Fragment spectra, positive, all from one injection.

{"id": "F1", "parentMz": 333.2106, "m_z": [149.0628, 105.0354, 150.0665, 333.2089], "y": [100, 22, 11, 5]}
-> Ion formula probably C20H29O4+. A better scan would help confirm this. Some main peaks are unassigned, so the spectrum may be mixed. Observed at 5.5 min.

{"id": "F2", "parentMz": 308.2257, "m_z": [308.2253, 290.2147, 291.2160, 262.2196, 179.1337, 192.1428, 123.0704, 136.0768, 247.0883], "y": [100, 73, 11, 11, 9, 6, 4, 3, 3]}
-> Likely formula C18H29NO3 ([M+H]+, ion C18H30NO3+). A better scan would help confirm this. Estimated probability 0.85. Observed at 4.2 min.

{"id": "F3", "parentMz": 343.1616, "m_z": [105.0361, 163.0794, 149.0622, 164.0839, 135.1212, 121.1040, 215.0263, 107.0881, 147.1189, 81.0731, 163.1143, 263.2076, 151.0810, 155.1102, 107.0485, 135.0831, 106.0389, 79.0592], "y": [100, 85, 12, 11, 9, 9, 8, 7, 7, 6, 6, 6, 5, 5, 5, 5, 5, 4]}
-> Ion formula probably C20H24ClN2O+. A better scan would help confirm this. Estimated probability 0.64. Observed at 5.1 min.

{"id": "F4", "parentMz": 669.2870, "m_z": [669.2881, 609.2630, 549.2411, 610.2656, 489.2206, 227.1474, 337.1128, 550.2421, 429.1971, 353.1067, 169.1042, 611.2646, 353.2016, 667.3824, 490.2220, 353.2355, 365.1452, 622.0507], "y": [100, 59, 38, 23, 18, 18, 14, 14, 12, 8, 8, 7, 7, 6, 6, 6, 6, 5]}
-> Losses from the precursor: C2H4O2 to 609.2630, C6H12O6 to 489.2206. Observed at 5.4 min.

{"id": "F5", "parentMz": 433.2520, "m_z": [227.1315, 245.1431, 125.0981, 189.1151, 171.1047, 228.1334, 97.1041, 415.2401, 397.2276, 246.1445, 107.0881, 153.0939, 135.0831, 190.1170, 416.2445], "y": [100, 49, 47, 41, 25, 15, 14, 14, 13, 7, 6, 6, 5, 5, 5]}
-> Losses from the precursor: H2O to 415.2401, 2 H2O to 397.2276. Small ions: 125.0981 C8H13O+. Observed at 4.9 min.

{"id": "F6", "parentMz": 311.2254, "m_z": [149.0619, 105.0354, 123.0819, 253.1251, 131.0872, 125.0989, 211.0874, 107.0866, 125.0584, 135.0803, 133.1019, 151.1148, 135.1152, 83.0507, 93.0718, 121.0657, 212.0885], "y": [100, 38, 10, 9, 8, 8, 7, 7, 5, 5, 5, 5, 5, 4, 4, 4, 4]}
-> Ion formula probably C18H31O4+. Some main peaks are unassigned, so the spectrum may be mixed. Observed at 4.4 min.

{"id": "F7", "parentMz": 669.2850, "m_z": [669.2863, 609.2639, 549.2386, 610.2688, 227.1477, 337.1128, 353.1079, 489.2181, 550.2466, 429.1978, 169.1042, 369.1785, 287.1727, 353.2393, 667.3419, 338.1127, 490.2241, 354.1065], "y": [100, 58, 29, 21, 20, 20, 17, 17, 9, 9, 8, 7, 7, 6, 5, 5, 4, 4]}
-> Losses from the precursor: C2H4O2 to 609.2639, C6H12O6 to 489.2181. Observed at 5.3 min.

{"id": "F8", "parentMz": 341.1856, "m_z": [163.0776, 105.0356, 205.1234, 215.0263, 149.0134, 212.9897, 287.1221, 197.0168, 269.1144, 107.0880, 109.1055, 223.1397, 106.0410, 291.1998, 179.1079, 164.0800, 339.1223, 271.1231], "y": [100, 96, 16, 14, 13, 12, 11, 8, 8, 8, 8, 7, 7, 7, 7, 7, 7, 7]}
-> Assigned ions: 205.1234 C13H17O2+, 179.1079 C11H15O2+, 163.0776 C10H11O2+. Ion formula probably C20H30KO2+. Some main peaks are unassigned, so the spectrum may be mixed. Observed at 4.6 min.

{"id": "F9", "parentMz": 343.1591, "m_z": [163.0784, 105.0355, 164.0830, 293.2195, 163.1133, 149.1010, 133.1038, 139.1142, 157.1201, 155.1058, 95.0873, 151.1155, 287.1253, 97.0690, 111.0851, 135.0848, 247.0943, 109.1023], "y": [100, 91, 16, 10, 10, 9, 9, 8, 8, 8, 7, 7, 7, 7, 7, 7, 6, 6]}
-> Ion formula probably C20H24ClN2O+. Some main peaks are unassigned, so the spectrum may be mixed. Observed at 4.9 min.

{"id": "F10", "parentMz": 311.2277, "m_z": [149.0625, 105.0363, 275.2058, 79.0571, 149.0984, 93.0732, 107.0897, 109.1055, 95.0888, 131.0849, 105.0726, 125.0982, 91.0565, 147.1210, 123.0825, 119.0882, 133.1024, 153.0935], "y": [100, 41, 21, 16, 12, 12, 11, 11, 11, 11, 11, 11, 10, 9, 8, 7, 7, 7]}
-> Losses from the precursor: 2 H2O to 275.2058. Observed at 5.5 min.

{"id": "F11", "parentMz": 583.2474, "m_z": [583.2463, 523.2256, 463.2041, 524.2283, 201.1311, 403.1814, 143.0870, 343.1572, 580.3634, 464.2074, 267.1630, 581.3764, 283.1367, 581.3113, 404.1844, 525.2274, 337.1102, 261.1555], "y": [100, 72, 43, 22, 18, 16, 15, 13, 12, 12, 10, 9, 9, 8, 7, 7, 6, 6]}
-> Losses from the precursor: C2H4O2 to 523.2256, C6H12O6 to 403.1814. Observed at 5.1 min.

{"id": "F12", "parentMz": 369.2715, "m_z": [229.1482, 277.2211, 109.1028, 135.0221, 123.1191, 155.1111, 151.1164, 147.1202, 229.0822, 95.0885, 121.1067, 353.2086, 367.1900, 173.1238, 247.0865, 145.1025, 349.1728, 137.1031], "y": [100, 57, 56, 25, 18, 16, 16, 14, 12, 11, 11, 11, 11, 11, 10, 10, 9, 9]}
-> Small ions: 109.1028 C8H13+. Observed at 5.5 min.

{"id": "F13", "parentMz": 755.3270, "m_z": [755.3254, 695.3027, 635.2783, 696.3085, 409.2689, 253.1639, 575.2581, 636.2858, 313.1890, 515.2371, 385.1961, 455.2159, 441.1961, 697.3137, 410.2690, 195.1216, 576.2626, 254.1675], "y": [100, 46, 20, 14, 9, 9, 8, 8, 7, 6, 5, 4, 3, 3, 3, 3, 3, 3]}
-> Formula candidates: C38H52NaO14+ (100% of fragment height). Losses from the precursor: C2H4O2 to 695.3027, C6H12O6 to 575.2581. Observed at 5.5 min.

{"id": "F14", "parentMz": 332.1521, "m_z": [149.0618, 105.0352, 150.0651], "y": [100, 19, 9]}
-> [M+NH4]+ of C18H18O5, probably Diethylene glycol dibenzoate, O=C(OCCOCCOC(=O)c1ccccc1)c1ccccc1. Likely class: Benzene and substituted derivatives. A better scan would help confirm this. Estimated probability 0.82. Observed at 4.4 min.
Candidates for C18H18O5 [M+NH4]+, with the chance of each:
Diethylene glycol dibenzoate, O=C(OCCOCCOC(=O)c1ccccc1)c1ccccc1: 0.82
not listed: 0.18

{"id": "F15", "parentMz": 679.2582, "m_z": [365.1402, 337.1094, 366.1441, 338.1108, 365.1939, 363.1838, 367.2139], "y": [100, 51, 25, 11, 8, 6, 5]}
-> Formula candidates: C33H43O15+ (100% of fragment height); C31H44NaO15+ (100% of fragment height). Observed at 4.1 min.

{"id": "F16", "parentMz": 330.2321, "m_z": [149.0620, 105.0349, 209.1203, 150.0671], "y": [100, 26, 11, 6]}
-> Ion formula probably C17H32NO5+. A better scan would help confirm this. Some main peaks are unassigned, so the spectrum may be mixed. Observed at 4.4 min.

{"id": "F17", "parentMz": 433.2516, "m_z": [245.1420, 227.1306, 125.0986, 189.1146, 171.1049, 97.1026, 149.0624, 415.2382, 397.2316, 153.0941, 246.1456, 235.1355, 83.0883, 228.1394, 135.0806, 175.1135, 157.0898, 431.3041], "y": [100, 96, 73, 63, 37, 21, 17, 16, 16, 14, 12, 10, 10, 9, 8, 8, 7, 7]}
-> Losses from the precursor: H2O to 415.2382, 2 H2O to 397.2316. Small ions: 97.1026 C7H13+. Observed at 4.8 min.

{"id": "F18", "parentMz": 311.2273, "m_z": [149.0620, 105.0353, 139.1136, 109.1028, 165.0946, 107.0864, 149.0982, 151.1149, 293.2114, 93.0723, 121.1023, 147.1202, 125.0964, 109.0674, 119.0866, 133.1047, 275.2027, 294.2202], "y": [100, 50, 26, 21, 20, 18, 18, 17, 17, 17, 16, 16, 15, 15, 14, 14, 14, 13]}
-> Small ions: 121.1023 C9H13+, 109.1028 C8H13+, 107.0864 C8H11+. Observed at 5.0 min.

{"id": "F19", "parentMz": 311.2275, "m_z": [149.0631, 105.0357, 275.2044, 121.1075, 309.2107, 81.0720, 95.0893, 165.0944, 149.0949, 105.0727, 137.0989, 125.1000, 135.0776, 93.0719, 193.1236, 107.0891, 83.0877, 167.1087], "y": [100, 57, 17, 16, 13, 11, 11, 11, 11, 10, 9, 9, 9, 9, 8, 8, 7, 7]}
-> Losses from the precursor: 2 H2O to 275.2044. Small ions: 93.0719 C7H9+. Observed at 5.2 min.

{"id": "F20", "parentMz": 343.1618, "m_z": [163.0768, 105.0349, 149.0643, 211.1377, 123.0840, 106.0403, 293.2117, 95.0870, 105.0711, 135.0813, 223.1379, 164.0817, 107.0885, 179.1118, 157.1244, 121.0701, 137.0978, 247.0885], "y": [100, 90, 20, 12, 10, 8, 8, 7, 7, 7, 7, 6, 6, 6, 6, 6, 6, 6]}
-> Ion formula probably C20H24ClN2O+. A better scan would help confirm this. Estimated probability 0.67. Observed at 5.0 min.

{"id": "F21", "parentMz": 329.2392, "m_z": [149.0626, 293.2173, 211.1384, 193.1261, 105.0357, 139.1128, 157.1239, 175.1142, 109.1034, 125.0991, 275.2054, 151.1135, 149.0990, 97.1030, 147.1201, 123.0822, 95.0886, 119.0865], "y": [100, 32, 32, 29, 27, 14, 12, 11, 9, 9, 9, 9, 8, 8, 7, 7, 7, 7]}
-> Losses from the precursor: 2 H2O to 293.2173. Small ions: 123.0822 C8H11O+, 97.1030 C7H13+. Observed at 5.0 min.

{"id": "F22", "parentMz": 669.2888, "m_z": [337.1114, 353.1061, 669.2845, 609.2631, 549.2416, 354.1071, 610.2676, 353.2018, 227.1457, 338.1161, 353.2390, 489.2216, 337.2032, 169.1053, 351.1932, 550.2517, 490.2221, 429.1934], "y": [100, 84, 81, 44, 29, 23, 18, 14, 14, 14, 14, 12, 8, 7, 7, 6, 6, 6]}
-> Losses from the precursor: C2H4O2 to 609.2631, C6H12O6 to 489.2216. Observed at 5.3 min.

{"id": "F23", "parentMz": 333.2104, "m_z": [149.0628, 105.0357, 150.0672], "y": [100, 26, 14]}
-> Ion formula probably C20H29O4+. A better scan would help confirm this. Some main peaks are unassigned, so the spectrum may be mixed. Observed at 5.6 min.

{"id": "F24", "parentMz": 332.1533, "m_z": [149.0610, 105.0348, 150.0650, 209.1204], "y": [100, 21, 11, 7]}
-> [M+NH4]+ of C18H18O5, probably Diethylene glycol dibenzoate, O=C(OCCOCCOC(=O)c1ccccc1)c1ccccc1. Likely class: Benzene and substituted derivatives. A better scan would help confirm this. Estimated probability 0.77. Observed at 4.3 min.
Candidates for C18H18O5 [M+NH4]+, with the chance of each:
Diethylene glycol dibenzoate, O=C(OCCOCCOC(=O)c1ccccc1)c1ccccc1: 0.77
not listed: 0.23

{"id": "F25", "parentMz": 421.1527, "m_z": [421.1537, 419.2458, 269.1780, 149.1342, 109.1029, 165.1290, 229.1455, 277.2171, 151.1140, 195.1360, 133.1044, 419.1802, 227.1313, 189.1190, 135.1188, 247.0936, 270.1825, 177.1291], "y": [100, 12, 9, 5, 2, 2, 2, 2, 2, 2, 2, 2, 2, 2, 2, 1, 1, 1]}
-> Small ions: 149.1342 C11H17+, 135.1188 C10H15+, 109.1029 C8H13+. Observed at 4.5 min.

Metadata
Source: Homo sapiens
Acquired on: maXis
Preparation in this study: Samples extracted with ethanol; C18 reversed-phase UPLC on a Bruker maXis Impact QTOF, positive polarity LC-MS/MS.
This injection: material: skin swab; clinical group: healthy late preterm infant; method: C18 RP-UPLC maXis Impact positive mode
